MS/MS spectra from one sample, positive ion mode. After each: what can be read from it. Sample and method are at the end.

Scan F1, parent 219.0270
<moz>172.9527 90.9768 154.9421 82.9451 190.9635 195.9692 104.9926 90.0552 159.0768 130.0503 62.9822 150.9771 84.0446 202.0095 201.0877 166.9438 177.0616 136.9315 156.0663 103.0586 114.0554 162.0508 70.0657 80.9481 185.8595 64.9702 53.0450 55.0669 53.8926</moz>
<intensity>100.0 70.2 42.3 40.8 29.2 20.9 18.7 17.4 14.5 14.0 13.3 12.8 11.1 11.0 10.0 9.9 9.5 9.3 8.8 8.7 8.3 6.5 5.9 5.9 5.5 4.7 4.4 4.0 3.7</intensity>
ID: Reads as inorganic or metal-containing ion. tR 48 s.

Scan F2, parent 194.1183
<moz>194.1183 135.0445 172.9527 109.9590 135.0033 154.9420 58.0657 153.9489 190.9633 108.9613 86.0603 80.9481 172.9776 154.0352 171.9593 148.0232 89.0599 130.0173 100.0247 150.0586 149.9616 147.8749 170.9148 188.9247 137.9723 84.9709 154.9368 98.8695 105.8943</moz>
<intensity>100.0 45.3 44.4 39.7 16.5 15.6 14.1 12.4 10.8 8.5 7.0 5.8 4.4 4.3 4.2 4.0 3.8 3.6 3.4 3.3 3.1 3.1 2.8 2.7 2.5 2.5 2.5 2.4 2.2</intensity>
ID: Composition C11H16NO2+; not identified further. This scan alone may not settle the call. tR 48 s.

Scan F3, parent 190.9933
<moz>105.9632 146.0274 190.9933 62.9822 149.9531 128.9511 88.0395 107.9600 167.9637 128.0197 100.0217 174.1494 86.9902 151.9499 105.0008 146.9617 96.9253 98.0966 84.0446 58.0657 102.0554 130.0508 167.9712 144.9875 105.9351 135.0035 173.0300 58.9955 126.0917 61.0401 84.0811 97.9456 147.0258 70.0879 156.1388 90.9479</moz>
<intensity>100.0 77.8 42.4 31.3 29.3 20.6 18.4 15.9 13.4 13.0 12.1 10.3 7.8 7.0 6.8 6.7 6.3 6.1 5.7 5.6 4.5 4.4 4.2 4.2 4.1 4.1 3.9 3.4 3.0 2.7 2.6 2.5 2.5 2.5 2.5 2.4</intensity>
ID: No confident formula. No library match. tR 50 s.

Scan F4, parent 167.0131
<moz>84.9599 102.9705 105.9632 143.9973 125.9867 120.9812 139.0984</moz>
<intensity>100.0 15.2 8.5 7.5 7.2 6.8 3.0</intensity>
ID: Reads as inorganic or metal-containing ion. tR 50 s.

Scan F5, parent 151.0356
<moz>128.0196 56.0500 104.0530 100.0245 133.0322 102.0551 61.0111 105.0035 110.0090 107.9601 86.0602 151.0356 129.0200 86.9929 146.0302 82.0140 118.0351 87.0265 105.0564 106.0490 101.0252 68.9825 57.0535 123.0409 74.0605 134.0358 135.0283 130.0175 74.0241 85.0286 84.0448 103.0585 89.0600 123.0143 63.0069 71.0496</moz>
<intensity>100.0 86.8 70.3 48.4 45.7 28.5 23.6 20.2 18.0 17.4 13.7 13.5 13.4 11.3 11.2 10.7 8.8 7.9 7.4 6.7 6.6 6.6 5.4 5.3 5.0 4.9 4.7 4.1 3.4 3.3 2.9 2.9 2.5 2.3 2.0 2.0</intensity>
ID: Probably not a sample metabolite as such: magnesium adduct ion, MgC5H7N2O2+. This scan alone may not settle the call. tR 50 s.

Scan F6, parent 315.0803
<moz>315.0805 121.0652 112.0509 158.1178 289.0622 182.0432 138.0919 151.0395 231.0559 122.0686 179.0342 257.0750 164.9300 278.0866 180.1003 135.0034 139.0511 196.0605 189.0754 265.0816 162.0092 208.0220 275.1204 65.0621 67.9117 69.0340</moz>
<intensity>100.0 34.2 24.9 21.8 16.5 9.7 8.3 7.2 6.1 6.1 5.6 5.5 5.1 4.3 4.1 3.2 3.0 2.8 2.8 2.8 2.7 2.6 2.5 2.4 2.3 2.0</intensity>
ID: Likely EDTA, O=C(O)CN(CCN(CC(=O)O)CC(=O)O)CC(=O)O (C10H16N2O8, [M+Na]+). Likely class: Carboxylic acids and derivatives. This scan alone may not settle the call. tR 51 s.
Chance of each structure for C10H16N2O8 [M+Na]+: EDTA, O=C(O)CN(CCN(CC(=O)O)CC(=O)O)CC(=O)O, p=0.73; O=CC(O)N(CCN(CC(=O)O)CC(=O)O)CC(=O)O, p=0.04; CC(=O)ON(CCN(CC(=O)O)CC(=O)O)CC(=O)O, p=0.03; O=COCN(CCN(CC(=O)O)CC(=O)O)CC(=O)O, p=0.03; something else, p=0.17
Fragment ions: m/z 69.0340 C4H5O+; m/z 121.0652 C8H9O+; m/z 135.0034 C2H3N2O5+; m/z 138.0919 C8H12NO+; m/z 139.0511 C6H7N2O2+; m/z 151.0395 C8H7O3+; m/z 158.1178 C8H16NO2+; m/z 179.0342 C9H7O4+; m/z 180.1003 C8H15NNaO2+; m/z 182.0432 C6H9NNaO4+; m/z 189.0754 C8H13O5+; m/z 196.0605 C9H10NO4+; m/z 208.0220 C7H7NNaO5+; m/z 257.0750 C8H14N2NaO6+ loss of C2H2O2; m/z 278.0866 C10H16NO8+ loss of NNa; m/z 315.0805 C10H16N2NaO8+ precursor

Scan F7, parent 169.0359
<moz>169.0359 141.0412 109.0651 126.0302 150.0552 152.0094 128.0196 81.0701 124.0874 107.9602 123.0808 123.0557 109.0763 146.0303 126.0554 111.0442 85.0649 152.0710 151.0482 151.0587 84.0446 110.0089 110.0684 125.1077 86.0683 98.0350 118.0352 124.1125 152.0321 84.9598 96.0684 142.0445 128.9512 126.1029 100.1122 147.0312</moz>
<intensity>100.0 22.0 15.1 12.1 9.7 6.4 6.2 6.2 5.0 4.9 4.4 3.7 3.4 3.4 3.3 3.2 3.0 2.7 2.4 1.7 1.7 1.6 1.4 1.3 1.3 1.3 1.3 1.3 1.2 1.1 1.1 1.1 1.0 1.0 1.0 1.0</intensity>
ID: [M+H]+ of C5H4N4O3; best candidate, uncertain: Uric acid, O=c1[nH]c(=O)c2[nH]c(O)nc2[nH]1. tR 52 s.

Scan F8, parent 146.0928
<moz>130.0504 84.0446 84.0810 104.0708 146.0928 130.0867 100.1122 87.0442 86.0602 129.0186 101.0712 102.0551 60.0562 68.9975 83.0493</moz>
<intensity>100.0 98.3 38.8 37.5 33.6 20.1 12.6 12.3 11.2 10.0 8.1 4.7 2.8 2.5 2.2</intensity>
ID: Ion C5H12N3O2+, likely [M+H]+ of C5H11N3O2; structure open. tR 52 s.

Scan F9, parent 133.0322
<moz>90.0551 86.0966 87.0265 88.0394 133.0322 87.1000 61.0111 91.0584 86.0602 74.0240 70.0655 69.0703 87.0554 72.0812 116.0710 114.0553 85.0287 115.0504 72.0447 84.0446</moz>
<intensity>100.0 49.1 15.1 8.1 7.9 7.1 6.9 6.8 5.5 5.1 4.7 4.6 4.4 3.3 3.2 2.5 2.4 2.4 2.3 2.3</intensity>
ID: Neutral losses: CH2O2 to 87.0265. No confident formula. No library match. tR 53 s.

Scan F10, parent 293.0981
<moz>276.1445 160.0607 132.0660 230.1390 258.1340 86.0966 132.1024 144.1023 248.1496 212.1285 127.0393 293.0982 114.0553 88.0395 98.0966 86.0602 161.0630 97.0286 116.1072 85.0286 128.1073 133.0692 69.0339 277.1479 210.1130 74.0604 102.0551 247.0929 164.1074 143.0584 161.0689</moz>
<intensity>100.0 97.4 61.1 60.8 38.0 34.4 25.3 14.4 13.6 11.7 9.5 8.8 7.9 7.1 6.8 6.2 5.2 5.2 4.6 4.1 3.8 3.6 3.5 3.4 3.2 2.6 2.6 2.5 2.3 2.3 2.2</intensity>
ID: Likely EDTA, O=C(O)CN(CCN(CC(=O)O)CC(=O)O)CC(=O)O (C10H16N2O8, [M+H]+). Likely class: Carboxylic acids and derivatives. tR 53 s.
Chance of each structure for C10H16N2O8 [M+H]+: EDTA, O=C(O)CN(CCN(CC(=O)O)CC(=O)O)CC(=O)O, p=0.84; something else, p=0.16
Fragment ions: m/z 85.0286 C4H5O2+; m/z 86.0602 C4H8NO+; m/z 86.0966 C5H12N+; m/z 88.0395 C3H6NO2+; m/z 97.0286 C5H5O2+; m/z 98.0966 C6H12N+; m/z 114.0553 C5H8NO2+; m/z 116.1072 C6H14NO+; m/z 127.0393 C6H7O3+; m/z 132.0660 C5H10NO3+; m/z 132.1024 C6H14NO2+; m/z 144.1023 C7H14NO2+; m/z 160.0607 C6H10NO4+ from *CCN(CC(=O)O)CC(=O)O; m/z 293.0982 C10H17N2O8+ precursor

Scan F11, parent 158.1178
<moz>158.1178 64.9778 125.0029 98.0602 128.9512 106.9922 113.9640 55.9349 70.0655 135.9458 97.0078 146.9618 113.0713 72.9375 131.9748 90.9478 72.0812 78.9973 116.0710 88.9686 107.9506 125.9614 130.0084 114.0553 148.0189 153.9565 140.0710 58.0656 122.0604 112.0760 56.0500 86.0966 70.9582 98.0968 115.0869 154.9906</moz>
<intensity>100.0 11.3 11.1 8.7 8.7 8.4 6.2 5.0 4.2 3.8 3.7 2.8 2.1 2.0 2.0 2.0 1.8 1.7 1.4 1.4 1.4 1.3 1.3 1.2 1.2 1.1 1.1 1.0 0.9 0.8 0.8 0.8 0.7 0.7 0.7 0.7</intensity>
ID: Best ion formula, uncertain: C8H16NO2+. tR 54 s.

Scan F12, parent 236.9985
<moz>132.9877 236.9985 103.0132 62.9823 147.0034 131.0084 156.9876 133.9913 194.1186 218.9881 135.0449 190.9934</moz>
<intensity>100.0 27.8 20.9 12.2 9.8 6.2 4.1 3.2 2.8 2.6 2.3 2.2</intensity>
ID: Reads as inorganic or metal-containing ion. This scan alone may not settle the call. tR 55 s.

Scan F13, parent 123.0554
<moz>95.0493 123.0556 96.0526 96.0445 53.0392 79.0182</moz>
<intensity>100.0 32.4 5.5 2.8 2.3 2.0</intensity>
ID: Composition C6H7N2O+; not identified further. tR 56 s.

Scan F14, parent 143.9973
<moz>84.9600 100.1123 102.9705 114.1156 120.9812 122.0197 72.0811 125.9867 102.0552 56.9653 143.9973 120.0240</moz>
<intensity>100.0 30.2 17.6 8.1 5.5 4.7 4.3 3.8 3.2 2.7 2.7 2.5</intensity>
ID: Probably not a sample metabolite as such: calcium adduct ion, CaC4H5N2Na+. This scan alone may not settle the call. tR 56 s.

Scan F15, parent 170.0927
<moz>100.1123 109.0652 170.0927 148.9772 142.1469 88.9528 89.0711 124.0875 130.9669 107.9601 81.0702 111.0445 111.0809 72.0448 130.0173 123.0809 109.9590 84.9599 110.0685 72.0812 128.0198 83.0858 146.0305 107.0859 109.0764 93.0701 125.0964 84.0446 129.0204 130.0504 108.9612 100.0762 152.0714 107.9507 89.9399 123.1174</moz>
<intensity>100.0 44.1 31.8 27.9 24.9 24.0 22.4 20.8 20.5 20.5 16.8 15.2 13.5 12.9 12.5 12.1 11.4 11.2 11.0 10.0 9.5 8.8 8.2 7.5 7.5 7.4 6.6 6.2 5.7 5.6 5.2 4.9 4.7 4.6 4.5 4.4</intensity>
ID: Ion C7H12N3O2+, likely [M+H]+ of C7H11N3O2; structure open. Some main peaks are unassigned, so the spectrum may be mixed. tR 56 s.

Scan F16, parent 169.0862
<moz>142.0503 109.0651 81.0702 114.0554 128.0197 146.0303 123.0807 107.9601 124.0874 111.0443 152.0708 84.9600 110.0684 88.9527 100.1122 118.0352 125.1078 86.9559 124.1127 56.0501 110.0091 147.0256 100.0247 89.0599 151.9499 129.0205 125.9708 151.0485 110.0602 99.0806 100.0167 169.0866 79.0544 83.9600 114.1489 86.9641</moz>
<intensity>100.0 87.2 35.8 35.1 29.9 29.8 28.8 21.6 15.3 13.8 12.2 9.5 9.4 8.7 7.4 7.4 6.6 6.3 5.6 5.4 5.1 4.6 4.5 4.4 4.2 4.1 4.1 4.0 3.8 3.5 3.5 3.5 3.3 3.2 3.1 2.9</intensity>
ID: Composition C9H13O3+; not identified further. Some main peaks are unassigned, so the spectrum may be mixed. tR 59 s.

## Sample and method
Organism or sample type: Rattus norvegicus
Instrument: Q Exactive
Sex: female
Study: Nicotine Feeding Response Metabolomics
Accession: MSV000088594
